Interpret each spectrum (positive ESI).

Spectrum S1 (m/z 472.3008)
- 123.0844;1
- 135.1122;1
- 163.1466;1 (C12H19+)
- 201.1564;1
- 215.1806;2
- 216.1819;1
- 225.1643;1 (C17H21+)
- 227.1799;1 (C17H23+)
- 252.1591;1 (C14H22NO3+)
- 257.1896;2 (C18H25O+)
- 299.2677;1
- 304.1829;1
- 318.2040;1
- 321.2563;2
- 339.2414;2
- 339.2695;3 (C24H35O+)
- 340.2751;2
- 397.2709;10
- 398.2637;4
- 414.3000;5 (C26H40NO3+ (H3NaO2 lost))
- 415.2800;2
- 415.3158;2
- 416.3044;2
- 453.2737;1
- 454.2937;8 (C26H41NNaO4+ (H2O lost))
- 455.2962;3
- 470.2533;3
- 472.3000;100 (C26H43NNaO5+ precursor)
Interpretation: Likely glycodeoxycholic acid, CC(CCC(=O)NCC(=O)O)C1CCC2C3CCC4CC(O)CCC4(C)C3CC(O)C12C (C26H43NO5, [M+Na]+). Class: Steroids and steroid derivatives. Eluted at 5.1 min.
Ranked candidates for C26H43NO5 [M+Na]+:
  glycodeoxycholic acid, CC(CCC(=O)NCC(=O)O)C1CCC2C3CCC4CC(O)CCC4(C)C3CC(O)C12C, p=81%
  none of these, p=19%

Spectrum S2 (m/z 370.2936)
- 95.0878;14
- 100.0729;8
- 107.0860;19 (C8H11+)
- 109.1010;12 (C8H13+)
- 111.0628;9
- 119.0806;8
- 121.1002;26 (C9H13+)
- 129.0714;11
- 135.1171;25 (C10H15+)
- 136.1194;8
- 144.1015;39 (C7H14NO2+)
- 159.1152;16 (C12H15+)
- 173.1310;11 (C13H17+)
- 191.1794;24 (C14H23+)
- 195.1220;7
- 199.1442;8
- 209.1360;9
- 209.1872;18 (C14H25O+)
- 227.1275;8 (C12H19O4+)
- 227.1786;8
- 241.1836;10
- 259.1323;9
- 268.2568;17
- 273.1828;8
- 311.2217;34 (C18H31O4+ (C3H9N lost))
- 312.2271;11
- 355.2428;20
- 370.2951;100 (C21H40NO4+ precursor)
Interpretation: Ion formula probably C21H40NO4+. Eluted at 5.3 min.

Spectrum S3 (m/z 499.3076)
- 126.0222;27
- 133.1012;15 (C10H13+)
- 145.0968;23
- 147.1163;17 (C11H15+)
- 159.1145;22 (C12H15+)
- 161.1354;22 (C9H21S+)
- 175.1467;20 (C13H19+)
- 184.0722;26
- 199.1450;16
- 201.1663;27 (C12H25S+)
- 208.0619;22
- 211.1477;16 (C16H19+)
- 213.1615;30 (C16H21+)
- 215.1775;27 (C16H23+)
- 227.1816;26 (C14H27S+)
- 229.1573;23 (C16H21O+)
- 241.1951;19
- 253.1900;18
- 254.2016;17
- 255.2113;25
- 321.2578;25
- 339.2667;36
- 365.3184;53 (C24H45S+)
- 383.3282;51
- 384.3283;26
- 463.2870;80 (C27H43O4S+ (2 H2O lost))
- 464.2859;100
- 465.2792;22
Interpretation: Ion formula probably C27H47O6S+. Class: Steroids and steroid derivatives. Eluted at 5.4 min.

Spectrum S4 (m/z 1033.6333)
- 184.0731;8
- 383.3303;5
- 401.3381;18 (C27H45O2+)
- 402.3463;6
- 463.2860;97
- 464.2890;31
- 465.2874;10
- 481.2959;100
- 482.3014;29
- 483.2994;8
- 499.3058;5
- 517.3160;5
- 518.3218;7
Interpretation: Ion formula probably C54H97O14S2+. Class: Steroids and steroid derivatives. Eluted at 5.4 min.

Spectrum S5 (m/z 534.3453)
- 145.1018;5 (C11H13+)
- 147.1160;5 (C11H15+)
- 159.1181;5 (C9H19S+)
- 184.0722;7
- 199.1497;8 (C12H23S+)
- 213.1637;9 (C16H21+)
- 215.1799;6
- 227.1805;10 (C14H27S+)
- 241.1950;8
- 253.1906;4
- 255.2094;12 (C19H27+)
- 361.2356;7 (C19H37O4S+)
- 365.3202;25 (C24H45S+)
- 366.3201;6 (C23H44NS+)
- 369.2092;4
- 383.3284;75 (C24H47OS+)
- 384.3349;22
- 401.3400;25 (C24H49O2S+)
- 402.3403;6 (C23H48NO2S+)
- 463.2853;100 (C27H43O4S+ (H9NO3 lost))
- 464.2909;38
- 465.2857;7 (C23H45O7S+ (C4H7N lost))
- 481.3016;7
Interpretation: Ion formula probably C27H52NO7S+. Eluted at 5.4 min.

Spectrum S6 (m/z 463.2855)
- 107.0848;24 (C8H11+)
- 119.0846;27 (C9H11+)
- 133.1023;28 (C7H17S+)
- 135.1159;22 (C10H15+)
- 145.1007;21 (C11H13+)
- 147.1139;28
- 158.0819;22
- 159.1176;37
- 161.1307;23 (C12H17+)
- 171.1166;19 (C13H15+)
- 185.1331;37
- 199.1478;39 (C15H19+)
- 201.1602;23
- 209.1323;58 (C16H17+)
- 211.1465;19 (C16H19+)
- 213.1657;75 (C13H25S+)
- 215.1806;29 (C13H27S+)
- 225.1641;20
- 227.1453;40 (C13H23OS+)
- 227.1744;42
- 229.1606;21 (C13H25OS+)
- 241.1936;40 (C18H25+)
- 319.2453;59 (C21H35S+)
- 323.2718;22
- 337.2502;99 (C24H33O+)
- 365.3191;24 (C27H41+ (H2O4S lost))
- 383.3252;18 (C27H43O+ (SO3 lost))
- 412.2822;100
Interpretation: Ion formula probably C27H43O4S+. May be an in-source fragment. Eluted at 5.5 min.

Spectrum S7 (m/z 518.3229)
- 104.1069;16 (C5H14NO+)
- 124.9994;7 (C2H6O4P+)
- 184.0729;100
- 185.0764;5
- 365.3194;6
- 383.3272;4
- 457.2297;8
- 463.2806;11 (C23H44O7P+ (C3H5N lost))
- 464.2901;7 (C26H43NO4P+ (3 H2O lost))
- 518.3303;6
Interpretation: Likely the lipid LPC 18:3 (C26H48NO7P, [M+H]+). Eluted at 5.5 min.

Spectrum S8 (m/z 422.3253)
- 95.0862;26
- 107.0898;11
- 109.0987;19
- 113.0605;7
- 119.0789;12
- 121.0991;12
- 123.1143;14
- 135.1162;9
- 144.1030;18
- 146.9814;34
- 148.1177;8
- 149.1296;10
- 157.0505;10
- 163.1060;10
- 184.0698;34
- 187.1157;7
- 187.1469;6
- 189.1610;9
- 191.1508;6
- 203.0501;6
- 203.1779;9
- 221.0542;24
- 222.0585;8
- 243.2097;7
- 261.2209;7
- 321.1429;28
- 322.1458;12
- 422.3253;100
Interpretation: Fragments with one fitting formula: 135.1162 C10H15+, 113.0605 C6H9O2+, 95.0862 C7H11+. Eluted at 5.6 min.

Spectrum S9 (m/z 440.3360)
- 115.0746;7 (C6H11O2+)
- 121.0998;7 (C9H13+)
- 145.0995;10 (C11H13+)
- 147.1153;8 (C11H15+)
- 159.1192;18
- 161.1341;7
- 185.1323;7 (C14H17+)
- 187.1464;7 (C14H19+)
- 199.1462;12 (C15H19+)
- 201.1618;6 (C15H21+)
- 209.1326;6 (C16H17+)
- 211.1474;10 (C16H19+)
- 213.1638;20 (C16H21+)
- 225.1652;8
- 227.1413;17 (C16H19O+)
- 227.1796;10 (C17H23+)
- 241.1989;9
- 259.1690;9
- 261.1869;11
- 275.2019;8
- 287.1999;5
- 319.2443;9 (C17H35O5+)
- 337.2520;17 (C24H33O+)
- 357.2784;10 (C24H37O2+ (CH9NO3 lost))
- 369.2166;8
- 369.2773;100 (C25H37O2+ (H9NO3 lost))
- 370.2771;21
- 387.2843;14 (C25H39O3+ (2 H2O + NH3 lost))
Interpretation: C25H46NO5+; most likely C25H42O5 as [M+NH4]+. No structure assigned. Class: Steroids and steroid derivatives. Eluted at 5.6 min.
Ranked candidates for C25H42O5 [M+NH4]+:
  Cholic Acid, Methyl Ester, COC(=O)CCC(C)C1CCC2C3C(O)CC4CC(O)CCC4(C)C3CC(O)C12C, p=17%
  CC(CC(C)C1CCC2C3C(O)CC4CC(O)CCC4(C)C3CC(O)C12C)C(=O)O, p=5%
  none of these, p=78%

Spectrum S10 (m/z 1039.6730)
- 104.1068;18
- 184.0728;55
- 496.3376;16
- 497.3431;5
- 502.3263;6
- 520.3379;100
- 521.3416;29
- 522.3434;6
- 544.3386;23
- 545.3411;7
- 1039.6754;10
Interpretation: Ion formula probably C52H101N2O14P2+. Some main peaks are unassigned, so the spectrum may be mixed. Eluted at 5.8 min.

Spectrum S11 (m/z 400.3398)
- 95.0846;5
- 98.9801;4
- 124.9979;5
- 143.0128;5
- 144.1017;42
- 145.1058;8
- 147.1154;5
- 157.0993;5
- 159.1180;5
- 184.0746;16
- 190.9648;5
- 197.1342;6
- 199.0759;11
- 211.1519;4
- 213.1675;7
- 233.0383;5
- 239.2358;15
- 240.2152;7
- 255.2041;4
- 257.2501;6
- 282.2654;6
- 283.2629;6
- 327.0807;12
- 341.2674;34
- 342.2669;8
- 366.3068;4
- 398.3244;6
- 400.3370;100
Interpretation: Mass differences fit C3H9N to 341.2674. Candidate ion formulas, none certain: C23H46NO4+, score 0.59. Under C23H46NO4+: assigned ions: 341.2674 C20H37O4+, 283.2629 C18H35O2+, 239.2358 C16H31O+, 157.0993 C12H13+, 147.1154 C11H15+, 144.1017 C7H14NO2+, 95.0846 C7H11+. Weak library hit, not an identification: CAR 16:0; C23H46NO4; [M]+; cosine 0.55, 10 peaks. Eluted at 6.0 min.

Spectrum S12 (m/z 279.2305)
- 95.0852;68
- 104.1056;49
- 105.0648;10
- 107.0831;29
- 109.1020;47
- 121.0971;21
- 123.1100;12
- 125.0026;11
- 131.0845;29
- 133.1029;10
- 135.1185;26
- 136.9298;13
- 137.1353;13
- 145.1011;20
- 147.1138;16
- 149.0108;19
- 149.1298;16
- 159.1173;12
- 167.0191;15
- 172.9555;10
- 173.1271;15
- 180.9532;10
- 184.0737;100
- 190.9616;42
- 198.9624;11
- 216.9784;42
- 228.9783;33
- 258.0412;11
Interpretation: Fragments with one fitting formula: 109.1020 C8H13+, 95.0852 C7H11+. Eluted at 6.0 min.

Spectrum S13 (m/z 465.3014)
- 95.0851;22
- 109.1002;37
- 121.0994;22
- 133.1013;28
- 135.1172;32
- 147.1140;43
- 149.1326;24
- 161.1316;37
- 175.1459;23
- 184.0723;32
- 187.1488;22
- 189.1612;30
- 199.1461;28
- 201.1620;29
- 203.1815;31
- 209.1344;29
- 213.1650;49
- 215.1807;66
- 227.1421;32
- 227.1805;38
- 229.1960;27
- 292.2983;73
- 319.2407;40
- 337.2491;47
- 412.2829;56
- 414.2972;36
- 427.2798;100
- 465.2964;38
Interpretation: Mass differences fit C6H10O4 to 319.2407. Fragments with one fitting formula: 161.1316 C12H17+, 149.1326 C11H17+, 135.1172 C10H15+, 133.1013 C10H13+, 95.0851 C7H11+. Eluted at 6.2 min.

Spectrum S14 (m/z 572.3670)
- 104.1087;19
- 124.9980;5 (C2H6O4P+)
- 146.9818;7 (C4H4O4P+)
- 184.0729;100
- 185.0755;7
- 511.2812;18
- 512.2656;7
- 572.3596;9
Interpretation: A weak lead: LPC 22:4, C30H54NO7P, [M+H]+. Eluted at 6.2 min.

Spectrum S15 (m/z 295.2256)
- 95.0489;15 (C6H7O+)
- 95.0836;15 (C7H11+)
- 97.0643;13 (C6H9O+)
- 105.0690;30 (C8H9+)
- 107.0471;13 (C7H7O+)
- 107.0851;34 (C8H11+)
- 109.0638;20 (C7H9O+)
- 109.1014;36 (C8H13+)
- 119.0840;27 (C9H11+)
- 121.0660;11
- 121.1025;23
- 133.0982;28
- 135.0817;10
- 135.1185;19
- 137.0964;18 (C9H13O+)
- 145.1041;11
- 147.1198;13
- 151.1122;100 (C10H15O+)
- 152.1137;17
- 153.1264;21 (C10H17O+)
- 161.1312;24 (C12H17+)
- 163.1109;26 (C11H15O+)
- 165.1281;26 (C11H17O+)
- 175.1478;14 (C13H19+)
- 177.1268;10 (C12H17O+)
- 179.1435;36 (C12H19O+)
- 189.1290;12
- 277.2151;31 (C18H29O2+ (H2O lost))
Interpretation: C18H31O3+; most likely C18H30O3 as [M+H]+. No structure assigned. Eluted at 6.2 min.

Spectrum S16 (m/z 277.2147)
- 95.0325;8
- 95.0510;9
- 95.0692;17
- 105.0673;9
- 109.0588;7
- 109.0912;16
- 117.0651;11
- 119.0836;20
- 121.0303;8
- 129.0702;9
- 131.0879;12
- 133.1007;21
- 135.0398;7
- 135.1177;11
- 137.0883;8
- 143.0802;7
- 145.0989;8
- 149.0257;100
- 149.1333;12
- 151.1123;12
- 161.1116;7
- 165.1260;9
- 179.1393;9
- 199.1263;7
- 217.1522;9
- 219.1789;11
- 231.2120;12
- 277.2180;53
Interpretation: Fragments with one fitting formula: 151.1123 C10H15O+, 135.1177 C10H15+, 133.1007 C10H13+. Eluted at 6.3 min.

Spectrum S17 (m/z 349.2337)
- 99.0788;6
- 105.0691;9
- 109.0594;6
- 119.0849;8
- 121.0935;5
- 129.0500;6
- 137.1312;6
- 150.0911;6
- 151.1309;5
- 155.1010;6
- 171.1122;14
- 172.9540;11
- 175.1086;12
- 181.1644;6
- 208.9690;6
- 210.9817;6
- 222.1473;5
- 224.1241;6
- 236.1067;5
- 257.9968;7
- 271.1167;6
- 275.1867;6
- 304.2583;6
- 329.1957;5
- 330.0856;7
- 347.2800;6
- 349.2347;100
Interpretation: Ion formula probably C21H33O4+. This scan alone may not settle the call. Eluted at 6.3 min.

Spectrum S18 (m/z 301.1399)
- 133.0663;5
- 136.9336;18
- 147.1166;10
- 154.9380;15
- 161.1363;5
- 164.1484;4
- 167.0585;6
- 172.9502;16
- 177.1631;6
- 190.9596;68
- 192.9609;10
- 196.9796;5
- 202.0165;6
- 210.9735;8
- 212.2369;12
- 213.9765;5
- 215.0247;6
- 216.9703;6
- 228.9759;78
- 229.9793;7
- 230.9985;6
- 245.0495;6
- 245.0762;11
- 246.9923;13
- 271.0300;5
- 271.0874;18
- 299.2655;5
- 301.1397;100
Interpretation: Ion formula probably C16H22NaO4+. This scan alone may not settle the call. Some main peaks are unassigned, so the spectrum may be mixed. Eluted at 6.4 min.

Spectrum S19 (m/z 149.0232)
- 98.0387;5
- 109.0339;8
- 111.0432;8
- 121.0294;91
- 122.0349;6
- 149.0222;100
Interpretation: Ion formula probably C8H5O3+. This scan alone may not settle the call. Eluted at 6.4 min.

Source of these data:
Source given for the study: animalia
Acquired on: maXis
Preparation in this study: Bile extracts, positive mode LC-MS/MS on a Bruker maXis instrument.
Material: bile
Method: positive mode LC-MS/MS, maXis
Dataset: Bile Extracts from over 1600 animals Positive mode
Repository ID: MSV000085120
